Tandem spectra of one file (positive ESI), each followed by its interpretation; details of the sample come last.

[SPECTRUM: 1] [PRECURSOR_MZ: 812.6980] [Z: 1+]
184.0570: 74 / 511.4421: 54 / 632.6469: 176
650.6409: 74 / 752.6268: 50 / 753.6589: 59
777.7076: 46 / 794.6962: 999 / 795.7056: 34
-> Best ion formula, uncertain: C48H94NO8+. This scan alone may not settle the call. RT 24.6 min.

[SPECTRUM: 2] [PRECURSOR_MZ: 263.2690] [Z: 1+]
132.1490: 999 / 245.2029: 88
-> Best ion formula, uncertain: C14H35N2O2+. This scan alone may not settle the call. RT 24.6 min.

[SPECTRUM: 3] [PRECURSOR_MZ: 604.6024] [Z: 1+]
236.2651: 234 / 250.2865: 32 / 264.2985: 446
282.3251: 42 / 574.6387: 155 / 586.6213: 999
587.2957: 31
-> Ion formula C40H78NO2+; adduct and structure open. This scan alone may not settle the call. Much of the strong signal is not assigned to this ion. RT 24.7 min.

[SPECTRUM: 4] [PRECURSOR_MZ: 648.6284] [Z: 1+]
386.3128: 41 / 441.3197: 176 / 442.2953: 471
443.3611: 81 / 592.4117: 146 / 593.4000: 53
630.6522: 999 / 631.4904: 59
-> Ion formula C42H82NO3+; adduct and structure open. This scan alone may not settle the call. RT 24.7 min.

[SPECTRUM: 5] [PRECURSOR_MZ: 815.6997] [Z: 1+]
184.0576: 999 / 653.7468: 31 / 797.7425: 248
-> Best ion formula, uncertain: C47H96N2O6P+. Much of the strong signal is not assigned to this ion. RT 24.7 min.

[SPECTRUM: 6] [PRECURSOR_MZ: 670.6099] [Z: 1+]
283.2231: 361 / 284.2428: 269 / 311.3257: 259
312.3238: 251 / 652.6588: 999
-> Ion formula C42H81NNaO3+; adduct and structure open. This ion alone may not settle the call. RT 24.7 min.

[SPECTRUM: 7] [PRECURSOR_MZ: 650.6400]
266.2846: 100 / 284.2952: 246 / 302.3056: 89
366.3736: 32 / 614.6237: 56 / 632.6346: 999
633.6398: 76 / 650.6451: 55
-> Tentatively the lipid Cer 42:1;O2 (C42H83NO3, [M+H]+). RT 24.8 min.
Assigned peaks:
- 650.6451 = C42H84NO3+ (precursor)
- 632.6346 = C42H82NO2+ (H2O lost)
- 614.6237 = C42H80NO+ (2 H2O lost)
- 302.3056 = C18H40NO2+
- 284.2952 = C18H38NO+
- 266.2846 = C18H36N+

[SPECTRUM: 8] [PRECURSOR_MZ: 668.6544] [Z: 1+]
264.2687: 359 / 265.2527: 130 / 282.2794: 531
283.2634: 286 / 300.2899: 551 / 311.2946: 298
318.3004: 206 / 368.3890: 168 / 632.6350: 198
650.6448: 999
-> Probably Cer 42:0;O3, C42H85NO4, as [M+H]+. RT 24.9 min.
Assigned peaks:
- 650.6448 = C42H84NO3+ (H2O lost)
- 632.6350 = C42H82NO2+ (2 H2O lost)
- 368.3890 = C24H50NO+
- 318.3004 = C18H40NO3+
- 311.2946 = C20H39O2+
- 300.2899 = C18H38NO2+
- 283.2634 = C18H35O2+
- 282.2794 = C18H36NO+
- 265.2527 = C18H33O+
- 264.2687 = C18H34N+

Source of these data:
Source: Homo sapiens
Instrument: LTQ Velos ETD
Clinical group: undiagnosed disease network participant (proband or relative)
Method: LC-MS/MS lipidomics positive mode
Material: blood plasma
Project: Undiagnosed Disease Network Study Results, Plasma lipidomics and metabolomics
